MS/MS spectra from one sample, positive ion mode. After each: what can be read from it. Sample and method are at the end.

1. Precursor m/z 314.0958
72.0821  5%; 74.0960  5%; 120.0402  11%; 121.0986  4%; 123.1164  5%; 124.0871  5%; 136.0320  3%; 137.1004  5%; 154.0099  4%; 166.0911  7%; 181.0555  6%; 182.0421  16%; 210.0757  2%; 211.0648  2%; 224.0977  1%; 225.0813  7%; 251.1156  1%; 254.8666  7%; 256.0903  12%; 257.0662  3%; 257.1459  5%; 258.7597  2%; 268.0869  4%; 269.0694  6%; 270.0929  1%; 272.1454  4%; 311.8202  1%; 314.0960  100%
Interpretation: Small ions: 74.0960 C4H12N+. No confident formula. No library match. Retention time: 4237 s.

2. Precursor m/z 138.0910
42.0346  11% C2H4N+ (C6H8O lost); 43.0176  6% C2H3O+ (C6H9N lost); 69.0692  9% C5H9+ (C3H3NO lost); 79.0554  2%; 94.0643  12% C6H8N+ (C2H4O lost); 95.0745  9%; 121.0880  100% C8H11N+•; 121.1267  3%; 123.0688  4%; 138.0925  66% C8H12NO+ (precursor)
Interpretation: Ion C8H12NO+, likely [M+H]+ of C8H11NO; structure open. (p = 0.71). Retention time: 4242 s.
Candidates, with the chance of each: 2,4,6-Trimethylpyridine 1-oxide, Cc1cc(C)[n+]([O-])c(C)c1 as [M+H]+: 25%; 1-hydroxy-2,4,5-trimethylpyridin-1-ium, Cc1cc(C)[n+](O)cc1C as [M]+: 13%; 1-hydroxy-2,3,6-trimethylpyridin-1-ium, Cc1ccc(C)[n+](O)c1C as [M]+: 9%; 1-hydroxy-2,3,4-trimethylpyridin-1-ium, Cc1cc[n+](O)c(C)c1C as [M]+: 7%; 2,3,5-trimethyl-1-oxidopyridin-1-ium, Cc1cc(C)c(C)[n+]([O-])c1 as [M+H]+: 4%; other: 42%

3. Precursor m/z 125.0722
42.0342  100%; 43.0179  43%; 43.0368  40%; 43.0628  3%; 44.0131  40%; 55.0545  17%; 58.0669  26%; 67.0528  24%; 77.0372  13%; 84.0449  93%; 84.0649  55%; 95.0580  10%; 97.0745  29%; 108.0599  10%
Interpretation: Small ions: 84.0449 C4H6NO+, 55.0545 C4H7+, 43.0179 C2H3O+, 42.0342 C2H4N+. No confident formula. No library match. Retention time: 4244 s.

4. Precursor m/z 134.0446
42.0344  100% C2H4N+ (C2H4O4 lost); 46.0373  6%; 47.0373  7%; 56.0502  15% C3H6N+ (CH2O4 lost); 60.0445  53% C2H6NO+ (C2H2O3 lost); 76.0646  13%; 86.0954  11%; 88.0384  17% C3H6NO2+ (CH2O2 lost); 90.0422  6%; 104.0564  2%
Interpretation: [M+H]+ of C4H7NO4, probably Iminodiacetic acid, O=C(O)CNCC(=O)O. Likely class: Carboxylic acids and derivatives. (p = 0.74). Retention time: 4296 s.
Candidates for C4H7NO4 [M+H]+, with the chance of each: Iminodiacetic acid, O=C(O)CNCC(=O)O: 74%; other: 26%

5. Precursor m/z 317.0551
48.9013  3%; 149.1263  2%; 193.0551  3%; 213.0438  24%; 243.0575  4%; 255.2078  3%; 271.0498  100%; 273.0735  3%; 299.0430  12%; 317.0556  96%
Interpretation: Losses from the precursor: CH2O2 to 271.0498. Ranked ion formulas (unconfirmed): C10H13N4O6S+ 0.27. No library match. Retention time: 4228 s.

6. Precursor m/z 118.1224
44.0500  26% C2H6N+ (C4H10O lost); 45.0336  4%; 46.0654  10% C2H8N+ (C4H8O lost); 58.0653  59% C3H8N+ (C3H8O lost); 59.0736  100%; 72.0811  16% C4H10N+ (C2H6O lost); 74.0968  6% C4H12N+ (C2H4O lost); 100.1123  3%; 118.1228  10% C6H16NO+ (precursor)
Interpretation: [M+H]+ of C6H15NO, probably N,N-Diethylethanolamine, CCN(CC)CCO. Likely class: Organonitrogen compounds. (p = 0.80). Retention time: 4279 s.
Candidates for C6H15NO [M+H]+, with the chance of each: N,N-Diethylethanolamine, CCN(CC)CCO: 80%; other: 20%

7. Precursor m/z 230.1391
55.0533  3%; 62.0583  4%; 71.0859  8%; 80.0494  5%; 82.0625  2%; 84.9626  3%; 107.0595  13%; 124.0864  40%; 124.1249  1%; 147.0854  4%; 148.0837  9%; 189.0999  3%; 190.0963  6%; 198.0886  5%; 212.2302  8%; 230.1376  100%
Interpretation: Small ions: 80.0494 C5H6N+, 71.0859 C5H11+, 55.0533 C4H7+. No confident formula. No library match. Retention time: 4247 s.

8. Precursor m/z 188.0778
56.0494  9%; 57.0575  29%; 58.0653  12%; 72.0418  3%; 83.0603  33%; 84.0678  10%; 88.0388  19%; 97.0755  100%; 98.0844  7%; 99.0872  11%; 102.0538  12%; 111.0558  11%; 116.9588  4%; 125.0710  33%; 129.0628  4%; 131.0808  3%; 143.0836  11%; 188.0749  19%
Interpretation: Small ions: 111.0558 C5H7N2O+, 97.0755 C5H9N2+, 83.0603 C4H7N2+, 58.0653 C3H8N+, 56.0494 C3H6N+. No confident formula. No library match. Retention time: 4300 s.

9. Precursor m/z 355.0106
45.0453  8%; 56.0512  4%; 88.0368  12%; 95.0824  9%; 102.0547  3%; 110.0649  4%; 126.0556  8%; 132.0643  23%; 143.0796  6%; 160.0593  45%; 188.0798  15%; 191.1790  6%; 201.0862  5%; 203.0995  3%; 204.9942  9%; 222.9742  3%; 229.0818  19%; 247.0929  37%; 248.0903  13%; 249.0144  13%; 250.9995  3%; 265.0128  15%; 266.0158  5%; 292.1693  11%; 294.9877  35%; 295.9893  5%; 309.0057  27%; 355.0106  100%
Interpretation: Losses from the precursor: CH2O2 to 309.0057. Small ions: 132.0643 C5H10NO3+, 126.0556 C6H8NO2+, 102.0547 C4H8NO2+. No confident formula. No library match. Retention time: 4239 s.

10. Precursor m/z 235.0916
56.0499  74% C3H6N+; 74.0604  10% C3H8NO+; 86.0602  10% C4H8NO+; 88.0385  9% C3H6NO2+; 100.0380  4%; 102.0548  100% C4H8NO2+ (*CCNCC(=O)O); 114.0514  3%; 132.0651  50% C5H10NO3+; 143.0773  4%; 160.0596  18% C6H10NO4+ (*CCN(CC(=O)O)CC(=O)O); 171.0748  4%; 189.0856  8% C7H13N2O4+ (CH2O2 lost); 235.0893  4%
Interpretation: [M+H]+ of C8H14N2O6, probably Ethylenediaminetriacetic acid, O=C(O)CNCCN(CC(=O)O)CC(=O)O. Likely class: Carboxylic acids and derivatives. (p = 0.70). Retention time: 4251 s.
Candidates for C8H14N2O6 [M+H]+, with the chance of each: Ethylenediaminetriacetic acid, O=C(O)CNCCN(CC(=O)O)CC(=O)O: 70%; other: 30%

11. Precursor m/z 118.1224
44.0501  19% C2H6N+ (C4H10O lost); 45.0341  10% C2H5O+ (C4H11N lost); 46.0655  2%; 58.0653  61% C3H8N+ (C3H8O lost); 59.0733  100%; 72.0810  13% C4H10N+ (C2H6O lost); 74.0955  4%; 100.1116  11% C6H14N+ (H2O lost); 118.1189  3%
Interpretation: [M+H]+ of C6H15NO, probably N,N-Diethylethanolamine, CCN(CC)CCO. Likely class: Organonitrogen compounds. (p = 0.80). Retention time: 4237 s.
Candidates for C6H15NO [M+H]+, with the chance of each: N,N-Diethylethanolamine, CCN(CC)CCO: 80%; other: 20%

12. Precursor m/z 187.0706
42.0331  4% C2H4N+; 56.0508  24%; 56.0780  1%; 56.9399  1%; 58.0727  4%; 70.0644  16% C4H8N+; 84.0683  13%; 85.0745  2%; 86.0591  1%; 88.0391  1% C3H6NO2+ (C4H5NO2 lost); 97.0771  13% C5H9N2+ (C2H2O4 lost); 97.1063  1%; 114.0491  6%; 130.0524  4%; 131.0811  1% C5H11N2O2+ (C2O2 lost); 141.0629  4%; 142.0750  5%; 169.0603  3% C7H9N2O3+ (H2O lost); 187.0704  100% C7H11N2O4+ (precursor)
Interpretation: Ion C7H11N2O4+, likely [M+H]+ of C7H10N2O4; structure open. (p = 0.89). Retention time: 4302 s.
Candidates for C7H10N2O4 [M+H]+, with the chance of each: 3-(4-methyl-2,5-dioxoimidazolidin-4-yl)propanoic acid, CC1(CCC(=O)O)NC(=O)NC1=O: 10%; CC1CN=C(C(=O)O)N1CC(=O)O: 6%; NC1CCCN2OC(=O)C(=O)OC12: 3%; 4-oxaldehydoylpiperazine-1-carboxylic acid, O=CC(=O)N1CCN(C(=O)O)CC1: 3%; other: 78%

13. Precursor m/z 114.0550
41.0260  14%; 41.0373  8% C3H5+ (C2H3NO2 lost); 42.0340  5% C2H4N+ (C3H4O2 lost); 43.0181  8% C2H3O+ (C3H5NO lost); 56.0498  100% C3H6N+ (C2H2O2 lost); 58.0302  17%; 58.0662  4%; 59.0133  18% C2H3O2+ (C3H5N lost); 86.0601  18% C4H8NO+ (CO lost)
Interpretation: Ion C5H8NO2+, likely [M+H]+ of C5H7NO2; structure open. (p = 0.86). Retention time: 4268 s.
Candidates for C5H7NO2 [M+H]+, with the chance of each: N-Methylsuccinimide, CN1C(=O)CCC1=O: 18%; 2-ethylidene-1,3-oxazolidin-4-one, CC=C1NC(=O)CO1: 3%; other: 79%

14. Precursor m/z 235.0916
56.0498  54% C3H6N+; 60.0438  3%; 86.0600  7% C4H8NO+; 88.0391  8% C3H6NO2+; 100.0761  2%; 102.0548  100% C4H8NO2+ (*CCNCC(=O)O); 104.0711  4% C4H10NO2+ (*CCNCC(=O)O); 114.0545  5% C5H8NO2+; 132.0652  30% C5H10NO3+; 160.0596  17% C6H10NO4+ (*CCN(CC(=O)O)CC(=O)O); 171.0757  5% C7H11N2O3+ (CH2O2 + H2O lost); 235.0928  4% C8H15N2O6+ (precursor)
Interpretation: [M+H]+ of C8H14N2O6, probably Ethylenediaminetriacetic acid, O=C(O)CNCCN(CC(=O)O)CC(=O)O. Likely class: Carboxylic acids and derivatives. (p = 0.70). Retention time: 4282 s.
Candidates for C8H14N2O6 [M+H]+, with the chance of each: Ethylenediaminetriacetic acid, O=C(O)CNCCN(CC(=O)O)CC(=O)O: 70%; other: 30%

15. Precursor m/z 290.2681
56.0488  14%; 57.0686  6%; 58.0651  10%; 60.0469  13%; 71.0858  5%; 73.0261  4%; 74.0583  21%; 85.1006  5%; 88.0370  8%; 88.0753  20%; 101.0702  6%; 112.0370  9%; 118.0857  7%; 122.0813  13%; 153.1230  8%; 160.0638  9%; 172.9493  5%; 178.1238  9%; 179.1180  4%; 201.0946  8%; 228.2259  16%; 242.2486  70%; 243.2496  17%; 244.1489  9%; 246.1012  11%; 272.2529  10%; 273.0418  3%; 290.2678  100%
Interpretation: Best ion formula, uncertain: C16H36NO3+. This scan alone may not settle the call. Retention time: 4250 s.

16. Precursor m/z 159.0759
42.0346  28% C2H4N+; 44.0496  3%; 45.0341  9% C2H5O+; 56.0497  39% C3H6N+; 58.0287  3%; 58.0672  2%; 60.0431  16% C2H6NO+ (C4H5NO2 lost); 66.0193  3%; 72.0445  20% C3H6NO+ (C3H5NO2 lost); 73.0761  10% C3H9N2+ (C3H2O3 lost); 74.0604  19% C3H8NO+ (C3H3NO2 lost); 85.0761  8% C4H9N2+ (C2H2O3 lost); 86.0585  20%; 88.0395  7% C3H6NO2+ (C3H5NO lost); 102.0531  17%; 103.0512  10% C3H7N2O2+ (C3H4O lost); 114.0551  10% C5H8NO2+ (CH3NO lost); 129.0653  100% C5H9N2O2+ (CH2O lost); 159.0764  2% C6H11N2O3+ (precursor)
Interpretation: Ion C6H11N2O3+, likely [M+H]+ of C6H10N2O3; structure open. (p = 0.86). Retention time: 4280 s.

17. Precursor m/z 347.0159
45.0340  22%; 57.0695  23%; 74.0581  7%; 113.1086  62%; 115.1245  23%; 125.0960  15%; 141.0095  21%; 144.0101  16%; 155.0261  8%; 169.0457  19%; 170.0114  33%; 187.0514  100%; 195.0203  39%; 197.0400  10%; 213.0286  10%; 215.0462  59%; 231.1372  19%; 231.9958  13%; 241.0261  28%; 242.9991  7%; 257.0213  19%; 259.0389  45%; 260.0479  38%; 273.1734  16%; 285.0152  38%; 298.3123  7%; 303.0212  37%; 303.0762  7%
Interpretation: Small ions: 57.0695 C4H9+, 45.0340 C2H5O+. No confident formula. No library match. Retention time: 4245 s.

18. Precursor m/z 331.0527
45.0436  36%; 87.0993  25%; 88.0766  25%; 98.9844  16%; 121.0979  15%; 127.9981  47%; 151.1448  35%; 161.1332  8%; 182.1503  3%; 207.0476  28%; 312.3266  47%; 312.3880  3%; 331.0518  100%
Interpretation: Small ions: 88.0766 C4H10NO+. No confident formula. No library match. Retention time: 4278 s.

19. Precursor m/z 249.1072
44.0498  14% C2H6N+; 70.0642  3%; 74.0593  5% C3H8NO+; 86.0587  3%; 88.0390  3%; 116.0704  100% C5H10NO2+; 132.0652  29% C5H10NO3+; 160.0607  14% C6H10NO4+ (C3H7NO2 lost); 190.0935  3%
Interpretation: Tentatively 2-[2-[bis(carboxymethyl)amino]ethyl-methylamino]acetic acid, CN(CCN(CC(=O)O)CC(=O)O)CC(=O)O or a related isomer (C9H16N2O6, [M+H]+). Likely class: Carboxylic acids and derivatives. (p = 0.51). Retention time: 4266 s.
Candidates for C9H16N2O6 [M+H]+, with the chance of each: 2-[2-[bis(carboxymethyl)amino]ethyl-methylamino]acetic acid, CN(CCN(CC(=O)O)CC(=O)O)CC(=O)O: 30%; CC(NCCN(CC(=O)O)CC(=O)O)C(=O)O (in silico): 6%; other: 64%

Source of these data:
Species: Homo sapiens
Instrument: 6545 Q-TOF LC/MS
Title: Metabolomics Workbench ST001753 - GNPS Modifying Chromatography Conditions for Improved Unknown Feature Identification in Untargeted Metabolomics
